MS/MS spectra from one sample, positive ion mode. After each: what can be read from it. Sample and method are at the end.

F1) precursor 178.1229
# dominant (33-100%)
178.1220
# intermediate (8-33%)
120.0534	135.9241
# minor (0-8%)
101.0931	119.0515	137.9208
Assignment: Tentative composition C11H16NO+. This scan alone may not settle the call. tR 726 s.

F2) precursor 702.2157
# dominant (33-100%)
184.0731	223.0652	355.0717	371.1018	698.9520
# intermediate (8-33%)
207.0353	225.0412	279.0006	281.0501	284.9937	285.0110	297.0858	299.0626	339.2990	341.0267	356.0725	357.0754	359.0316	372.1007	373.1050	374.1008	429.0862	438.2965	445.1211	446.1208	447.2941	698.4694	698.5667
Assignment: Reads as siloxane background ion. This scan alone may not settle the call. Estimated probability 0.93. tR 731 s.

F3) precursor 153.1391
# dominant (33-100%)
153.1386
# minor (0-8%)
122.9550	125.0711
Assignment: The ion is C9H17N2+. This scan alone may not settle the call. tR 732 s.

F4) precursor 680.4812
# dominant (33-100%)
439.2029 [C26H32O4P+]	607.3892 [C38H56O4P+ (loss of C4H11N)]	663.4515 [C42H64O4P+ (loss of NH3)]	664.4581
# intermediate (8-33%)
383.1395 [C22H24O4P+]	495.2682 [C30H40O4P+]	496.2676	537.4915	551.3215	552.3471	608.4030	644.5963	662.6083	665.4813	678.5820
# minor (0-8%)
117.0865	148.1225	263.2385 [C18H31O+]	292.2962	300.2613	307.1128 [C23H15O+]	327.0772	384.1457	440.2107	496.2339	666.4451	670.6269	677.4155
Assignment: Likely Tris(2,4-di-tert-butylphenyl)phosphate, CC(C)(C)c1ccc(OP(=O)(Oc2ccc(C(C)(C)C)cc2C(C)(C)C)Oc2ccc(C(C)(C)C)cc2C(C)(C)C)c(C(C)(C)C)c1 or a close isomer (C42H63O4P, [M+NH4]+). Estimated probability 0.76. tR 735 s.
Possible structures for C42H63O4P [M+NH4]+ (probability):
- Tris(2,4-di-tert-butylphenyl)phosphate, CC(C)(C)c1ccc(OP(=O)(Oc2ccc(C(C)(C)C)cc2C(C)(C)C)Oc2ccc(C(C)(C)C)cc2C(C)(C)C)c(C(C)(C)C)c1 0.30
- not listed 0.70

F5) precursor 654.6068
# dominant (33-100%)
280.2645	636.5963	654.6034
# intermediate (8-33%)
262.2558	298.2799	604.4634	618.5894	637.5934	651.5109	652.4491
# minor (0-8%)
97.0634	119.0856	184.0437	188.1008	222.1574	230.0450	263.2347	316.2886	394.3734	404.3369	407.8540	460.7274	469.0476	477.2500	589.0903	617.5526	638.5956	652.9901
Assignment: Tentative composition C40H80NO5+. tR 735 s.

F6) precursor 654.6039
# dominant (33-100%)
636.5912 [C40H78NO4+ (loss of H2O)]	654.6101 [C40H80NO5+ (precursor)]
# intermediate (8-33%)
262.2521 [C18H32N+]	280.2679	298.2783	637.5938
# minor (0-8%)
97.0630 [C6H9O+]	207.0099	249.1173	250.2610	263.2534	268.0644	268.2639 [C17H34NO+]	276.1707	280.2976 [C19H38N+]	291.2281	299.2768	335.1474	356.3592	408.3932	525.5053 [C37H65O+]	535.4127	618.5851 [C40H76NO3+ (loss of 2 H2O)]	651.4545	651.5126	651.6521	652.5262	652.5908
Assignment: Tentatively the lipid Cer 40:1;O4 (C40H79NO5, [M+H]+). Estimated probability 0.57. tR 736 s.

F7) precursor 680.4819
# dominant (33-100%)
439.2028 [C26H32O4P+]	495.2649 [C30H40O4P+]	551.3317 [C34H48O4P+]	607.3928 [C38H56O4P+ (loss of C4H11N)]	663.4512 [C42H64O4P+ (loss of NH3)]	664.4518 [C41H63NO4P+ (loss of CH4)]
# intermediate (8-33%)
262.2559	268.2638 [C17H34NO+]	280.2700	307.1154	327.0792	383.1385 [C22H24O4P+]	440.2220	496.2697	552.3187 [C33H47NO4P+]	608.3961	608.5570	662.6020	663.6069	677.4345	677.5345	677.9504	678.4341
# minor (0-8%)
230.1992	247.0742	263.2307	438.2825	665.4688
Assignment: Tentative composition C42H67NO4P+. Class: Organic phosphoric acids and derivatives. Estimated probability 0.57. tR 736 s.

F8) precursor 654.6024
# dominant (33-100%)
654.6036 [C40H80NO5+ (precursor)]
# intermediate (8-33%)
262.2547 [C18H32N+]	280.2656 [C18H34NO+]	298.2734 [C18H36NO2+]	618.5900	636.5953 [C40H78NO4+ (loss of H2O)]	637.5963
# minor (0-8%)
119.0888	147.1197	155.1440 [C10H19O+]	233.1974	238.2590	245.2271 [C18H29+]	261.1692 [C13H25O5+]	263.2315	263.2560	281.2742	299.2832	301.2855 [C22H37+]	316.2937	356.3556 [C22H46NO2+]	398.3546	503.3339	504.2653	604.4834	638.5916	652.5699	653.0057
Assignment: Ion C40H80NO5+, likely [M+H]+ of C40H79NO5; structure open. Class: Sphingolipids. Estimated probability 0.90. tR 737 s.

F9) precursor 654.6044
# dominant (33-100%)
654.6038 [C40H80NO5+ (precursor)]
# intermediate (8-33%)
262.2567	280.2646 [C18H34NO+]	618.5840 [C40H76NO3+ (loss of 2 H2O)]	636.5930 [C40H78NO4+ (loss of H2O)]
# minor (0-8%)
245.2289 [C18H29+]	263.2471	281.2648	290.9383	292.2900	298.2817	316.2842 [C18H38NO3+]	338.3427 [C22H44NO+]	346.2429	356.3524 [C22H46NO2+]	357.3524 [C26H45+]	398.3712	602.5893	604.4670	605.4800	619.5822	636.4521	637.6005	638.5997	651.4862	651.5536	652.5801	652.9339
Assignment: Tentatively the lipid Cer 40:1;O4 (C40H79NO5, [M+H]+). Estimated probability 0.57. tR 738 s.

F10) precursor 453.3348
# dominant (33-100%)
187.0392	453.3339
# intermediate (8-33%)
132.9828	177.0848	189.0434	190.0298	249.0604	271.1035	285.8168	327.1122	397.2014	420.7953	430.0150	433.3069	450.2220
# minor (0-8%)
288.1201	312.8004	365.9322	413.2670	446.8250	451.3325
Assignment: Tentative composition C30H45O3+. This scan alone may not settle the call. tR 747 s.

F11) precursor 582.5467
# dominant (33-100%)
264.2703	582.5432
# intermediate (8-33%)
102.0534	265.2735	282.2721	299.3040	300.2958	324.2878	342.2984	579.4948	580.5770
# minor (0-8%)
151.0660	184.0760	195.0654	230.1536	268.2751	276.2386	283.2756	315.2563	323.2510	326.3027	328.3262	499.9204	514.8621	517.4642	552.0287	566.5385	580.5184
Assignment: Tentative composition C36H72NO4+. tR 748 s.

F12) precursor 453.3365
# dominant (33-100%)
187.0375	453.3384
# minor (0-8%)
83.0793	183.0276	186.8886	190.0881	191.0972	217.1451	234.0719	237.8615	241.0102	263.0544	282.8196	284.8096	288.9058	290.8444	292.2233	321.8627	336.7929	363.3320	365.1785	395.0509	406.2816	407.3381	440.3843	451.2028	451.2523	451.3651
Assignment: Tentative composition C30H45O3+. This scan alone may not settle the call. tR 749 s.

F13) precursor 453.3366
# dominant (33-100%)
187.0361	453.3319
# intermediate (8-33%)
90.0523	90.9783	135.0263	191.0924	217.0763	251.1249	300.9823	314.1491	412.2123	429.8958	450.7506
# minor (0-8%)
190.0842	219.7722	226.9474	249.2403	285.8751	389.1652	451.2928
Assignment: Tentative composition C30H45O3+. This scan alone may not settle the call. Some main peaks are unassigned, so the spectrum may be mixed. tR 750 s.

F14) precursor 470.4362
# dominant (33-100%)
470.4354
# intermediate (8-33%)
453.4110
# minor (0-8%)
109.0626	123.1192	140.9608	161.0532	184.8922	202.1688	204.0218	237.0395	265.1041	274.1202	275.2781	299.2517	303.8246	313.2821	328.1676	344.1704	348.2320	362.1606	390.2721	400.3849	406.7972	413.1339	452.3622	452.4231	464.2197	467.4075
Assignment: Neutral losses: NH3 to 453.4110, H2O to 452.4231. tR 750 s.

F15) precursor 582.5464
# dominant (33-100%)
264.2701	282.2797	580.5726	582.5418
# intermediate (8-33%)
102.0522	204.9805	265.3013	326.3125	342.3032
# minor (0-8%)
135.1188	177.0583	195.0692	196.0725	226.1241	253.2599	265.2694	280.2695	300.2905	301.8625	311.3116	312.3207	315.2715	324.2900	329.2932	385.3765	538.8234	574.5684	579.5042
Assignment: Tentatively the lipid Cer 36:1;O3 (C36H71NO4, [M+H]+). tR 750 s.

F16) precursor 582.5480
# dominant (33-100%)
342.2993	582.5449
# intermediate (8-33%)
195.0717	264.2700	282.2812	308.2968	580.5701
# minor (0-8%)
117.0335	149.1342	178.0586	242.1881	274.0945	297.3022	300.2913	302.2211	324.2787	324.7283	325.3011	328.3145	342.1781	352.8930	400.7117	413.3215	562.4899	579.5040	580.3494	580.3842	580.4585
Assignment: Tentatively the lipid Cer 36:1;O3 (C36H71NO4, [M+H]+). tR 752 s.

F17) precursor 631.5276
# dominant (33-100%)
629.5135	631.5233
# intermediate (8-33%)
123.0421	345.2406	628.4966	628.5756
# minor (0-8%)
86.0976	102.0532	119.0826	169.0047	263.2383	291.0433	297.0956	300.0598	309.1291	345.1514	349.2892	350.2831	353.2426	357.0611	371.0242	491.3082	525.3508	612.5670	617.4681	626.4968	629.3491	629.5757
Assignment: Small ions: 102.0532 C4H8NO2+, 86.0976 C5H12N+. tR 753 s.

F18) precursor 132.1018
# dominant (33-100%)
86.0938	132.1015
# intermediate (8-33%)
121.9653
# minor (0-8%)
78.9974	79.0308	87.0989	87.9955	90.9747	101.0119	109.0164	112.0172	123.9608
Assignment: The ion is C6H14NO2+. This scan alone may not settle the call. tR 753 s.

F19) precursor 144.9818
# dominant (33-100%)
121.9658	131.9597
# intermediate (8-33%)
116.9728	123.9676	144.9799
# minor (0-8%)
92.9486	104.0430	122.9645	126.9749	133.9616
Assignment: Reads as inorganic or metal-containing ion. Estimated probability 0.80. tR 753 s.

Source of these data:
Mass spectrometer: maXis
Study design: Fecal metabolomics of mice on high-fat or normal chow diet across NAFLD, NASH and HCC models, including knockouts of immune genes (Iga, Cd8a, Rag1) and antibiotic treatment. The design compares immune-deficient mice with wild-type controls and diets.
Run type: blank
Method: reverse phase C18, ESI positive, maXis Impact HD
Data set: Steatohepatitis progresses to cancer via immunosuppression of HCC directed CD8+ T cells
